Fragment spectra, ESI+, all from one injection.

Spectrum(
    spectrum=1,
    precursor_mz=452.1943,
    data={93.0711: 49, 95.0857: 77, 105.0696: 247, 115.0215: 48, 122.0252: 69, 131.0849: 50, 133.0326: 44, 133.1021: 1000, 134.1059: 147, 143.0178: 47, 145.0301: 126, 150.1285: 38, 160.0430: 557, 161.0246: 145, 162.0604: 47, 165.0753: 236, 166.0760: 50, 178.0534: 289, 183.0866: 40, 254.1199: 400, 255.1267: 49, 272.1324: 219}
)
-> Main product ions: 160.0430 C6H10NO2S+, 133.1021 C10H13+. Best ion formula, uncertain: C19H34NO9S+. tR 3.1 min.

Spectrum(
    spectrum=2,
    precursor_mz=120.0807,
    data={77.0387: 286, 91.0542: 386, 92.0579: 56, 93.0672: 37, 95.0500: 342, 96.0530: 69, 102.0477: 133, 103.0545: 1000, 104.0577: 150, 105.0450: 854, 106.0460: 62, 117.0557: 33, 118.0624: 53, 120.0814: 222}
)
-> The ion is C8H10N+. A better scan would help confirm this. tR 0.5 min.

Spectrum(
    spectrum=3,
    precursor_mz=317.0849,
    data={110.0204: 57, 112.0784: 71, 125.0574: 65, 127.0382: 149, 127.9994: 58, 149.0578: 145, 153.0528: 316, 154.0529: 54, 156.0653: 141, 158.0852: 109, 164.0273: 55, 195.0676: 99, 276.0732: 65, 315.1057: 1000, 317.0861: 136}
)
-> Best ion formula, uncertain: C11H18NaO9+. A better scan would help confirm this. Much of the strong signal is not assigned to this ion. tR 0.6 min.

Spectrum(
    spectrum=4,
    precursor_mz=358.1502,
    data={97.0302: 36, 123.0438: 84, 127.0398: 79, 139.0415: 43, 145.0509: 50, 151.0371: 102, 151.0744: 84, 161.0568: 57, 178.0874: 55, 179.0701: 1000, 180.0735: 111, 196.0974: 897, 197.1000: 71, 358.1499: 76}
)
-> Ion C16H24NO8+, likely [M+H]+ of C16H23NO8; structure open. A better scan would help confirm this. tR 0.5 min.

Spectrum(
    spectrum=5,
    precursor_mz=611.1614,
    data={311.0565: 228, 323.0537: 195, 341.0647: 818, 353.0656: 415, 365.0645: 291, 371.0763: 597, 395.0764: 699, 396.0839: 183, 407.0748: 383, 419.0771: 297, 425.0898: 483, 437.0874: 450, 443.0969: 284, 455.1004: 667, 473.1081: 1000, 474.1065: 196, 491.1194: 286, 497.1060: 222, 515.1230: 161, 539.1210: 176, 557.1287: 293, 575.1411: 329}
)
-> The ion is C27H31O16+. tR 3.2 min.

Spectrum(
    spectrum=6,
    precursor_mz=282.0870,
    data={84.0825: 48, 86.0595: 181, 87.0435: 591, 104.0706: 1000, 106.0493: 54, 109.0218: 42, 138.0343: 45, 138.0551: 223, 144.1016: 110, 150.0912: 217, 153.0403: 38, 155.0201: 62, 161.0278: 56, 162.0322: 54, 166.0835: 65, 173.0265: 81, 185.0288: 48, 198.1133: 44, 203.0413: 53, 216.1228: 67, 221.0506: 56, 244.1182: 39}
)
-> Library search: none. Ranked ion formulas (unconfirmed): C15H12N3O3+, score 0.70. If right, neutral C15H11N3O3, [M+H]+. Small ions: 150.0912 C9H12NO+, 138.0551 C7H8NO2+, 104.0706 C4H10NO2+, 87.0435 C4H7O2+, 86.0595 C4H8NO+. tR 0.2 min.

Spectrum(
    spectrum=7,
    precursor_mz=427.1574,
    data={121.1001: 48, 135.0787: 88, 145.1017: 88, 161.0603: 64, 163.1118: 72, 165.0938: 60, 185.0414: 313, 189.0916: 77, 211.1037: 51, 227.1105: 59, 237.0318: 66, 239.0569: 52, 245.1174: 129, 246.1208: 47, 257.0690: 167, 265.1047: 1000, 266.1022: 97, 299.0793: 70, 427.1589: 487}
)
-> Peaks explained: 265.1047 C12H18NaO5+, 245.1174 C15H17O3+, 185.0414 C6H10NaO5+. Ion C18H28NaO10+, likely [M+Na]+ of C18H28O10; structure open. tR 3.5 min.

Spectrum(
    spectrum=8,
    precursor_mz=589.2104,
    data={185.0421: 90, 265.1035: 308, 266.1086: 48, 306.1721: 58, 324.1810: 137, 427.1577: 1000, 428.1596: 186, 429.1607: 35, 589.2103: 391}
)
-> Ion C24H38NaO15+, likely [M+Na]+ of C24H38O15; structure open. A better scan would help confirm this. tR 3.3 min.
Possible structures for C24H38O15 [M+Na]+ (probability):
  CC(=CC=CCC(C)C(O)CC(=O)O)C(=O)OCC1OC(OC2(CO)OC(CO)C(O)C2O)C(O)C(O)C1O: 10%
  not listed: 90%

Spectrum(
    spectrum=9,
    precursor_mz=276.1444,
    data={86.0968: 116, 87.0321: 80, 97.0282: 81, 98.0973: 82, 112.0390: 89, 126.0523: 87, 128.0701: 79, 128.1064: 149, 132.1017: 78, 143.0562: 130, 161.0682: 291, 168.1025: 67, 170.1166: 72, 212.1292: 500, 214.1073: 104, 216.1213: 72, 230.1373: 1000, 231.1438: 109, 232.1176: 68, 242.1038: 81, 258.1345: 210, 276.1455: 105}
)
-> The ion is C12H22NO6+. A better scan would help confirm this. tR 0.4 min.

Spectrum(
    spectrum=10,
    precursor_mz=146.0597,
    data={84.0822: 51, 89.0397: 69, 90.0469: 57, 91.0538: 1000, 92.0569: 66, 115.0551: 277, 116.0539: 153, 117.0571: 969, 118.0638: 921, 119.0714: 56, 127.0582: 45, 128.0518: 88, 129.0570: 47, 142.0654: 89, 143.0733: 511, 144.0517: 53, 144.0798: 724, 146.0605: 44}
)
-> The ion is C9H8NO+. A better scan would help confirm this. tR 0.9 min.

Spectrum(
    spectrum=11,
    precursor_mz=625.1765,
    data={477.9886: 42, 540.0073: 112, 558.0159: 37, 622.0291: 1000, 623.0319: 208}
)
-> The ion is C28H33O16+. Much of the strong signal is not assigned to this ion. tR 3.5 min.

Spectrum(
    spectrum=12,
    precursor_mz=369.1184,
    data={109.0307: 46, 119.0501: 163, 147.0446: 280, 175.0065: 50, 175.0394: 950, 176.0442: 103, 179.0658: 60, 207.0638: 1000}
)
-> The ion is C17H21O9+. A better scan would help confirm this. tR 2.3 min.

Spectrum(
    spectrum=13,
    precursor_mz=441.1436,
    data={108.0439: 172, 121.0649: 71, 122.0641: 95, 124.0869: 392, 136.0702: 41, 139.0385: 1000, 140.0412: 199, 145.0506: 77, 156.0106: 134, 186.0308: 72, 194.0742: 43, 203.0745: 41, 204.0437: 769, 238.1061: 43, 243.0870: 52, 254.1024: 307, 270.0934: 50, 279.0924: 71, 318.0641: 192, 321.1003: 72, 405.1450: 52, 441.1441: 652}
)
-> Fragments: 318.0641 C12H16NO7S+, 254.1024 C12H16NO5+, 156.0106 C6H6NO2S+, 139.0385 C7H7O3+, 124.0869 C6H10N3+, 108.0439 C6H6NO+. [M+H]+ of C18H24N4O7S, probably Cc1cc(C)nc(NS(=O)(=O)c2ccc(NC3OC(CO)C(O)C(O)C3O)cc2)n1. Class: Benzene and substituted derivatives. tR 1.1 min.
Possible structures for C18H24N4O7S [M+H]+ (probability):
  Cc1cc(C)nc(NS(=O)(=O)c2ccc(NC3OC(CO)C(O)C(O)C3O)cc2)n1: 72%
  not listed: 28%

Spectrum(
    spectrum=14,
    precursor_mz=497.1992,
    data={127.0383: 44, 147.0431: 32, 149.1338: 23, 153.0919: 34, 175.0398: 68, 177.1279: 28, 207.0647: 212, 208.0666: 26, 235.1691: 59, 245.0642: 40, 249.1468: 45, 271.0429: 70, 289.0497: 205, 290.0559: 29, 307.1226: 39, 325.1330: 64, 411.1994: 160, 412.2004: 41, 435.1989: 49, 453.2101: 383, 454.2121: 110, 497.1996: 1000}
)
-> Fragment formulas: 453.2101 C21H34NaO9+, 411.1994 C19H32NaO8+, 271.0429 C9H12NaO8+, 207.0647 C11H11O4+. Best ion formula, uncertain: C22H34NaO11+. tR 4.0 min.

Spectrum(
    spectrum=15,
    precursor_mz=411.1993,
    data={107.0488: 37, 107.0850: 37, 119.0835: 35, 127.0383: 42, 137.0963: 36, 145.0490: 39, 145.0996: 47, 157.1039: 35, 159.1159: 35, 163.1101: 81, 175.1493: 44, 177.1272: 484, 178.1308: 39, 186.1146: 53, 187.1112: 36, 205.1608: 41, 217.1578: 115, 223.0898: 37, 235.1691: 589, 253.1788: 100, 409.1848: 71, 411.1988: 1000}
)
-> Assigned ions: 235.1691 C15H23O2+, 217.1578 C15H21O+, 177.1272 C12H17O+. Best ion formula, uncertain: C19H32NaO8+. tR 3.7 min.

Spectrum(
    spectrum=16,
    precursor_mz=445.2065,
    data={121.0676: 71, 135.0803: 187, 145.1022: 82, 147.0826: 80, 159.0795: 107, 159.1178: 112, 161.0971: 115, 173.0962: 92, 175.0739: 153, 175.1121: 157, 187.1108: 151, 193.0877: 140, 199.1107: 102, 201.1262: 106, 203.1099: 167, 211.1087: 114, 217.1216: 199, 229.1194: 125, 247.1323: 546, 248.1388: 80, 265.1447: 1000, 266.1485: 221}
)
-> The ion is C21H33O10+. A better scan would help confirm this. tR 2.0 min.

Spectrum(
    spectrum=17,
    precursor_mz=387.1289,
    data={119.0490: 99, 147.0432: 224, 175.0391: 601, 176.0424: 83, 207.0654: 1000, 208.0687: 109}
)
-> Assigned ions: 207.0654 C11H11O4+, 175.0391 C10H7O3+, 147.0432 C9H7O2+. [M+H]+ of C17H22O10; probably Sinapoylhexoside, COc1cc(C=CC(=O)OC2OC(CO)C(O)C(O)C2O)cc(OC)c1O or a near isomer. Class: Cinnamic acids and derivatives. tR 2.9 min.
Possible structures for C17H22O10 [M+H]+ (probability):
  COc1cc(C=CC(=O)OCC2OC(O)C(O)C(O)C2O)cc(OC)c1O: 11%
  Sinapoylhexoside, COc1cc(C=CC(=O)OC2OC(CO)C(O)C(O)C2O)cc(OC)c1O: 10%
  not listed: 79%

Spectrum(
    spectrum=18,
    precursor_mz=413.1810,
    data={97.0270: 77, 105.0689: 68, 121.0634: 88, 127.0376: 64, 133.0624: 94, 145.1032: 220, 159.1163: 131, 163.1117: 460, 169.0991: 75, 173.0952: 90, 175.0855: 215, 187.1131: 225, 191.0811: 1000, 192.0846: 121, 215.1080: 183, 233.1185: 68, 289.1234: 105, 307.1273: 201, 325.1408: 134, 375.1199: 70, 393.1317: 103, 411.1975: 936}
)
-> Best ion formula, uncertain: C20H29O9+. A better scan would help confirm this. Much of the strong signal is not assigned to this ion. tR 3.6 min.

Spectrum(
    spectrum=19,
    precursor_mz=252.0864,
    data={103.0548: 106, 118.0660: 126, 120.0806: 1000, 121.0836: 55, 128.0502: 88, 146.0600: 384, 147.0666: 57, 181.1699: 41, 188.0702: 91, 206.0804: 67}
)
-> Fragments: 146.0600 C9H8NO+, 120.0806 C8H10N+. [M+H]+ of C12H13NO5; best candidate, uncertain: n-carboxyacetyl-d-phenylalanine, O=C(O)CC(=O)NC(Cc1ccccc1)C(=O)O. tR 3.2 min.
Possible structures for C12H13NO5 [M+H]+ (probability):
  n-carboxyacetyl-d-phenylalanine, O=C(O)CC(=O)NC(Cc1ccccc1)C(=O)O: 52%
  not listed: 48%

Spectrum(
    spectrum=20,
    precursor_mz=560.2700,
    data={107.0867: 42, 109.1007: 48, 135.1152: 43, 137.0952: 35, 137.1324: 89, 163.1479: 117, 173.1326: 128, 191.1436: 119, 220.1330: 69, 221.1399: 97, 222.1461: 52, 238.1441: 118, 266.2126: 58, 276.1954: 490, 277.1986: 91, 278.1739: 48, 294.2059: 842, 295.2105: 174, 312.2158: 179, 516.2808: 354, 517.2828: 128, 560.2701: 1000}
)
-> Tentatively CC(N)C(=O)N1CCCC1C(=O)NC(Cc1ccccc1)C(=O)N1CCCC1C(=O)NC(CCC(=O)O)C(=O)O or a related isomer (C27H37N5O8, [M+H]+). A better scan would help confirm this. tR 3.4 min.
Possible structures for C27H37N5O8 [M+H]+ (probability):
  CC(N)C(=O)N1CCCC1C(=O)NC(Cc1ccccc1)C(=O)N1CCCC1C(=O)NC(CCC(=O)O)C(=O)O: 60%
  not listed: 40%

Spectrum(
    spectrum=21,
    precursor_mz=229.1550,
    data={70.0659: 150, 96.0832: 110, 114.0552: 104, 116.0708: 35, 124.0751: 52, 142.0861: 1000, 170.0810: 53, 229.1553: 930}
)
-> Fragment formulas: 142.0861 C7H12NO2+, 70.0659 C4H8N+. [M]+ of C11H21N2O3; best candidate, uncertain: Tmap, CC(C(=O)N1CCCC1C(=O)[O-])[N+](C)(C)C. tR 0.4 min.
Possible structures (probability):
  Tmap, CC(C(=O)N1CCCC1C(=O)[O-])[N+](C)(C)C as [M]+: 68%
  C[N+](C)(C)CCC(=O)N1CCCC1C(=O)O as [M]+ (in silico): 3%
  not listed: 29%

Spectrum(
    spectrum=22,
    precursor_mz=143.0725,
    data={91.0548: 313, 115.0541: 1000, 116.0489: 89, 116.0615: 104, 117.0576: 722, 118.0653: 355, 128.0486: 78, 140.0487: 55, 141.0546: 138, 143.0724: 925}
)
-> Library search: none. Formula: undetermined. Precursor loses HCN to 116.0615. Small ions: 116.0489 C8H6N+, 115.0541 C9H7+, 91.0548 C7H7+. tR 1.0 min.

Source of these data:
Source given for the study: food metagenome
Instrument: maXis
Extract: ethanol-water (19:1)
Setting: solid material, frozen
Material: Grapefruit_raw
Food category: food_source_plant
Method: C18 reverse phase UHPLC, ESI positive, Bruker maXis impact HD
Project: GFOP - Food - Beverage - Data set 1
